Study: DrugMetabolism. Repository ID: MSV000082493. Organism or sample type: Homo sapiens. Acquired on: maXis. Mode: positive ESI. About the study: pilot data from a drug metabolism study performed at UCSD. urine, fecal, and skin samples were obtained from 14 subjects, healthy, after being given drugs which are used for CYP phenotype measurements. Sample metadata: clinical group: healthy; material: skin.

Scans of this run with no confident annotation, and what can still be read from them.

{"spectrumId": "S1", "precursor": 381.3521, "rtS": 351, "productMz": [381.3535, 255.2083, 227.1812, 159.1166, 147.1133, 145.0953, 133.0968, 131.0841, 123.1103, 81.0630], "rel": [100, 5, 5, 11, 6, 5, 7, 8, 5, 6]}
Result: Best ion formula, uncertain: C28H45+.

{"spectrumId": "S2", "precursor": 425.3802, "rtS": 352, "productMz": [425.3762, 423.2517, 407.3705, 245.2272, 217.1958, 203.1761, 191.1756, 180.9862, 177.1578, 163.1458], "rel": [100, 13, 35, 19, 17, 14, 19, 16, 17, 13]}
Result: Best ion formula, uncertain: C30H49O+.

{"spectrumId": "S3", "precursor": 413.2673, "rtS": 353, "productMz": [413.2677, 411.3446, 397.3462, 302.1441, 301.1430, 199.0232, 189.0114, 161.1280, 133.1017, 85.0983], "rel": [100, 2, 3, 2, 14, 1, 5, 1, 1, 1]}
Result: Best ion formula, uncertain: C24H38NaO4+.

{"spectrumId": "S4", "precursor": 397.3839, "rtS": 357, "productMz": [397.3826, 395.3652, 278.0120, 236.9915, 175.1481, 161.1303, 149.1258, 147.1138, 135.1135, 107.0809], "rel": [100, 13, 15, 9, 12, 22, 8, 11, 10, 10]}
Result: Ion formula C29H49+; adduct and structure open. A better scan would help confirm this.

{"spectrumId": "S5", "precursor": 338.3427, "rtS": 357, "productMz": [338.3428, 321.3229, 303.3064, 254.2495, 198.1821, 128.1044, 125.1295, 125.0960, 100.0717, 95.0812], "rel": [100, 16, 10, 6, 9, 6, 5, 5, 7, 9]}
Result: Ion formula C22H44NO+; adduct and structure open. A better scan would help confirm this.

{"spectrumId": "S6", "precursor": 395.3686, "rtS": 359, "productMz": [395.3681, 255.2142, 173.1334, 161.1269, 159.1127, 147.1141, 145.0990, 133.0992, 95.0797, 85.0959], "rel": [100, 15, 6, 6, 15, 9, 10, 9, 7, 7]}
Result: Best ion formula, uncertain: C29H47+. A better scan would help confirm this.

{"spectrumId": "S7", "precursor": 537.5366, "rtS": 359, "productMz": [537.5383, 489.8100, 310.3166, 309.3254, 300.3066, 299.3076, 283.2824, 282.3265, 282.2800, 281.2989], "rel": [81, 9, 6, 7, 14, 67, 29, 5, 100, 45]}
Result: Ion formula C34H69N2O2+; adduct and structure open. A better scan would help confirm this.

{"spectrumId": "S8", "precursor": 395.3680, "rtS": 359, "productMz": [395.3680, 241.1958, 213.1622, 173.1308, 161.1301, 159.1138, 147.1147, 145.0991, 133.0981, 81.0650], "rel": [100, 5, 4, 5, 3, 15, 9, 15, 8, 7], "label": ["C29H47+ (precursor)", "C18H25+", "C16H21+", "C13H17+", "C12H17+", "", "C11H15+", "C11H13+", "", ""]}
Result: Best ion formula, uncertain: C29H47+. Class: Steroids and steroid derivatives.
Chance of each structure: Ikshusterol, CCC(CCC(C)C1CCC2C3C(O)C=C4CC(O)CCC4(C)C3CCC12C)C(C)C as [M+H-2H2O]+: 0.19 | Stigmast-4-ene-3,6-diol, CCC(CCC(C)C1CCC2C3CC(O)C4=CC(O)CCC4(C)C3CCC12C)C(C)C as [M+H-2H2O]+: 0.04 | CCC(CCC(C)C1CCC2C3C=CC4=CC=CCC4(C)C3CCC12C)C(C)C as [M+H]+: 0.04 | other: 0.73

{"spectrumId": "S9", "precursor": 537.5364, "rtS": 360, "productMz": [537.5355, 535.4571, 535.3943, 489.7958, 300.3086, 299.3078, 283.2812, 282.2795, 281.2950, 81.0645], "rel": [98, 5, 5, 4, 12, 47, 23, 100, 22, 4], "label": ["C34H69N2O2+ (precursor)", "", "", "", "", "", "", "C18H36NO+", "C18H37N2+", ""]}
Result: [M+H]+ of C34H68N2O2; a weak lead is N-[2-(hexadecanoylamino)ethyl]hexadecanamide, CCCCCCCCCCCCCCCC(=O)NCCNC(=O)CCCCCCCCCCCCCCC or something close to it. Class: Fatty Acyls. A better scan would help confirm this.
Chance of each structure for C34H68N2O2 [M+H]+: N-[2-(hexadecanoylamino)ethyl]hexadecanamide, CCCCCCCCCCCCCCCC(=O)NCCNC(=O)CCCCCCCCCCCCCCC: 0.62 | other: 0.38

{"spectrumId": "S10", "precursor": 423.3633, "rtS": 360, "productMz": [423.3608, 339.2693, 328.2680, 327.2702, 231.2108, 219.1756, 205.1904, 205.1582, 175.1451, 121.0975], "rel": [100, 13, 13, 57, 7, 16, 8, 8, 11, 11], "label": ["C30H47O+ (precursor)", "C24H35O+ loss of C6H12", "", "C23H35O+ loss of C7H12", "C17H27+", "C15H23O+", "", "C14H21O+", "", ""]}
Result: C30H47O+; most likely C30H46O as [M+H]+. No structure assigned.

{"spectrumId": "S11", "precursor": 537.5367, "rtS": 362, "productMz": [537.5369, 534.3844, 489.8011, 381.7918, 300.3165, 299.3052, 284.2828, 283.2843, 282.2790, 281.2950], "rel": [73, 4, 5, 3, 5, 69, 4, 28, 100, 35], "label": ["C34H69N2O2+ (precursor)", "", "", "", "", "C18H39N2O+", "", "", "C18H36NO+", "C18H37N2+"]}
Result: [M+H]+ of C34H68N2O2; a weak lead is N-[2-(hexadecanoylamino)ethyl]hexadecanamide, CCCCCCCCCCCCCCCC(=O)NCCNC(=O)CCCCCCCCCCCCCCC or something close to it.
Chance of each structure for C34H68N2O2 [M+H]+: N-[2-(hexadecanoylamino)ethyl]hexadecanamide, CCCCCCCCCCCCCCCC(=O)NCCNC(=O)CCCCCCCCCCCCCCC: 0.65 | other: 0.35

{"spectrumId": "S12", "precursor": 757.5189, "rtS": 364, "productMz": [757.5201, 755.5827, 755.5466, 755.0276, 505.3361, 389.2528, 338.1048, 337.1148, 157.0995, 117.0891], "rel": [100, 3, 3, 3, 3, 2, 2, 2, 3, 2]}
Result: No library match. No confident formula.

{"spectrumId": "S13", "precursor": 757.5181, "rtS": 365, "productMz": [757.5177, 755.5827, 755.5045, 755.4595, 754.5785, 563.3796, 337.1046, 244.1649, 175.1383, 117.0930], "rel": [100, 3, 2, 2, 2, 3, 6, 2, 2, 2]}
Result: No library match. No confident formula.

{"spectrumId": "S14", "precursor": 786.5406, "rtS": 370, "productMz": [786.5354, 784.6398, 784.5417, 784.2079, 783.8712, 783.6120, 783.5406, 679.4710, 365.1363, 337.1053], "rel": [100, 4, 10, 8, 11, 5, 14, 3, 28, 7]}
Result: Best ion formula, uncertain: C46H77NO7P+. This ion alone may not settle the call.

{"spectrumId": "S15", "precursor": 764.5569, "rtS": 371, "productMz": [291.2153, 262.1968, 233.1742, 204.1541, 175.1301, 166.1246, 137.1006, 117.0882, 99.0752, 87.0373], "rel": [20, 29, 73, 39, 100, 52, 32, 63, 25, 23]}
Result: Best ion formula, uncertain: C42H79NNaO9+. This ion alone may not settle the call. Some main peaks are unassigned, so the spectrum may be mixed.

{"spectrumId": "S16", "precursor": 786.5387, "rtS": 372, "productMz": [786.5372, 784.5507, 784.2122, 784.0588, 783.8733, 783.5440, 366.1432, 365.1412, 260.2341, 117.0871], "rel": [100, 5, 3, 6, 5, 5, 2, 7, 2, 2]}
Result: Best ion formula, uncertain: C46H77NO7P+. This ion alone may not settle the call.

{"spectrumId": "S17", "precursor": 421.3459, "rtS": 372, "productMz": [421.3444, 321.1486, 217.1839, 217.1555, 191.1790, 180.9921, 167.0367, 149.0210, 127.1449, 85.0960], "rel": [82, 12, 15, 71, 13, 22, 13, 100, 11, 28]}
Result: Best ion formula, uncertain: C30H45O+. A better scan would help confirm this. Some main peaks are unassigned, so the spectrum may be mixed.

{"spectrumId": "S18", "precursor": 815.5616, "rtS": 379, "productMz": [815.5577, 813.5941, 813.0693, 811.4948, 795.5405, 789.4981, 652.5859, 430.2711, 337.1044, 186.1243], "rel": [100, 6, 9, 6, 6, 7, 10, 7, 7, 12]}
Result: Best ion formula, uncertain: C46H81NaO8P+. This ion alone may not settle the call.

{"spectrumId": "S19", "precursor": 663.4556, "rtS": 380, "productMz": [663.4564, 608.3937, 607.3922, 551.3257, 496.2761, 495.2682, 439.2080, 175.1314, 137.1035, 117.0877], "rel": [100, 27, 77, 66, 25, 79, 28, 45, 28, 33], "label": ["C42H64O4P+ (precursor)", "", "C38H56O4P+ loss of C4H8", "C34H48O4P+", "", "C30H40O4P+", "", "", "", ""]}
Result: [M+H]+ of C42H63O4P; best candidate, uncertain: Tris(2,4-di-tert-butylphenyl)phosphate, CC(C)(C)c1ccc(OP(=O)(Oc2ccc(C(C)(C)C)cc2C(C)(C)C)Oc2ccc(C(C)(C)C)cc2C(C)(C)C)c(C(C)(C)C)c1. Class: Organic phosphoric acids and derivatives.
Chance of each structure for C42H63O4P [M+H]+: Tris(2,4-di-tert-butylphenyl)phosphate, CC(C)(C)c1ccc(OP(=O)(Oc2ccc(C(C)(C)C)cc2C(C)(C)C)Oc2ccc(C(C)(C)C)cc2C(C)(C)C)c(C(C)(C)C)c1: 0.52 | tris(2,6-ditert-butylphenyl) phosphate, CC(C)(C)c1cccc(C(C)(C)C)c1OP(=O)(Oc1c(C(C)(C)C)cccc1C(C)(C)C)Oc1c(C(C)(C)C)cccc1C(C)(C)C: 0.06 | other: 0.42

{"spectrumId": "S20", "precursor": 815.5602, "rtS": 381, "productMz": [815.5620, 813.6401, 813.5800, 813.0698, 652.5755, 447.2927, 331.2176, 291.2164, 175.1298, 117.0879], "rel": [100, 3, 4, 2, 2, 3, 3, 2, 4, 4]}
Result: Best ion formula, uncertain: C46H81NaO8P+. This ion alone may not settle the call.

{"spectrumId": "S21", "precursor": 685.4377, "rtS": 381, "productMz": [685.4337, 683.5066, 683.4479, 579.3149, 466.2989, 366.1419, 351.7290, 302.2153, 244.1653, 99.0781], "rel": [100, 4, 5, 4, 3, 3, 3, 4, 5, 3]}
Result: Ion formula C42H63NaO4P+; adduct and structure open. This ion alone may not settle the call.

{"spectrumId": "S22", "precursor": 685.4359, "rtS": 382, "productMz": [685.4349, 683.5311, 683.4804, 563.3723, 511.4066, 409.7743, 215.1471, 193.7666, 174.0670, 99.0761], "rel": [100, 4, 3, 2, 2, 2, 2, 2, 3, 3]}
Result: Ion formula C42H63NaO4P+; adduct and structure open. This ion alone may not settle the call.

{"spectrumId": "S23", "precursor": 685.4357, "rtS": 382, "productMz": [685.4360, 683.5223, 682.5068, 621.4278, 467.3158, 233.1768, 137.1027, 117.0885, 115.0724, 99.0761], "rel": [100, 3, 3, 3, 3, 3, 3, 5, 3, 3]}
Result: Ion formula C42H63NaO4P+; adduct and structure open. This ion alone may not settle the call.

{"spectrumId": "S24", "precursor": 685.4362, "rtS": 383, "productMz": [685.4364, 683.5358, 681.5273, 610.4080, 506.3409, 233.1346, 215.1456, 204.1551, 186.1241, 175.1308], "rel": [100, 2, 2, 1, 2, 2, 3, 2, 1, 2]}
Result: Ion formula C42H63NaO4P+; adduct and structure open. This ion alone may not settle the call.

{"spectrumId": "S25", "precursor": 742.5826, "rtS": 389, "productMz": [739.5724, 725.5990, 724.5699, 564.5369, 563.5328, 562.5237, 546.5241, 545.5101, 544.5013, 262.2494], "rel": [18, 28, 100, 19, 35, 66, 31, 27, 34, 91], "label": ["", "", "C42H78NO8+ loss of H2O", "C36H70NO3+", "C37H71O3+", "", "C36H68NO2+", "", "C36H66NO2+", "C18H32N+"]}
Result: Likely the lipid HexCer 36:2;O3 (C42H79NO9, [M+H]+).

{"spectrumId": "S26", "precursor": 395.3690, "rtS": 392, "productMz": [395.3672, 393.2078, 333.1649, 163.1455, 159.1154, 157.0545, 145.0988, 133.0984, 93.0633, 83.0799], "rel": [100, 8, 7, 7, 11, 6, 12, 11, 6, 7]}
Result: Best ion formula, uncertain: C29H47+. A better scan would help confirm this.

{"spectrumId": "S27", "precursor": 599.4668, "rtS": 394, "productMz": [597.4592, 583.7048, 413.3741, 412.4190, 412.3652, 411.3644, 315.0974, 194.9934, 124.0414, 95.0795], "rel": [8, 3, 5, 3, 24, 100, 3, 4, 4, 3], "label": ["", "", "C29H49O+", "", "", "C29H47O+", "", "", "", ""]}
Result: Best ion formula, uncertain: C38H63O5+. A better scan would help confirm this.
Chance of each structure for C38H62O5 [M+H]+: CCC(CCC(C)C1CCC2C3C(=O)C=C4CC(OC(=O)CCCCCCCC(=O)O)CCC4(C)C3CCC12C)C(C)C (in silico): 0.10 | other: 0.90

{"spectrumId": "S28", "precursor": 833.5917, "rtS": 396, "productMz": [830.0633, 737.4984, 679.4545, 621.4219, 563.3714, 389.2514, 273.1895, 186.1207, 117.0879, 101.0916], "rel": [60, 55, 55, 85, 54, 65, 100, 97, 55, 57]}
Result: A weak lead: PC 40:7, C48H82NO8P, [M+H]+. The selected precursor is its M+1 isotope peak.

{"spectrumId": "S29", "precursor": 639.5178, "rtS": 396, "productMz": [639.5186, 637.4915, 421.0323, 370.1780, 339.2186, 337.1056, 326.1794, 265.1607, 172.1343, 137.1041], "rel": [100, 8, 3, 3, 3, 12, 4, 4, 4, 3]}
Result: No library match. No confident formula. Fragments with one fitting formula: 172.1343 C9H18NO2+.

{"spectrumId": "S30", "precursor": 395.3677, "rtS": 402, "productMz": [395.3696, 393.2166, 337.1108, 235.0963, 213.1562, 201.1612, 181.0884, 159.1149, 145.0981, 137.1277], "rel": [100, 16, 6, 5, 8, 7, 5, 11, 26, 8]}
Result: Best ion formula, uncertain: C29H47+. A better scan would help confirm this.

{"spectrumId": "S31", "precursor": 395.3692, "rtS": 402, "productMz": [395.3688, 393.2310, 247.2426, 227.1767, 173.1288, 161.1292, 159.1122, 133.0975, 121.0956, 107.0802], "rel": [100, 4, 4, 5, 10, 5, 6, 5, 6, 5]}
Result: Best ion formula, uncertain: C29H47+. A better scan would help confirm this.

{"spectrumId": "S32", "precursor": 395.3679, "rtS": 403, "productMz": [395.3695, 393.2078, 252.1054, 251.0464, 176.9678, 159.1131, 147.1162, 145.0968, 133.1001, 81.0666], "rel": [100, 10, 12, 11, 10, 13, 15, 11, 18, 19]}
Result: Best ion formula, uncertain: C29H47+. A better scan would help confirm this.

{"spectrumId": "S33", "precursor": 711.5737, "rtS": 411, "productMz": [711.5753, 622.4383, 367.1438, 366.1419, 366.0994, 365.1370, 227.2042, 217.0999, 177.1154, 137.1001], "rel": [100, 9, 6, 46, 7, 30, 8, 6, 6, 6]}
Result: Best ion formula, uncertain: C42H79O8+. This ion alone may not settle the call.

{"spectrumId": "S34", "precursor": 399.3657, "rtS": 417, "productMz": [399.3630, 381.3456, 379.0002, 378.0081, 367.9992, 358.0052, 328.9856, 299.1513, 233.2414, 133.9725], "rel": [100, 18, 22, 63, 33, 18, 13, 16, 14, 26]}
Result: Best ion formula, uncertain: C28H47O+. A better scan would help confirm this.
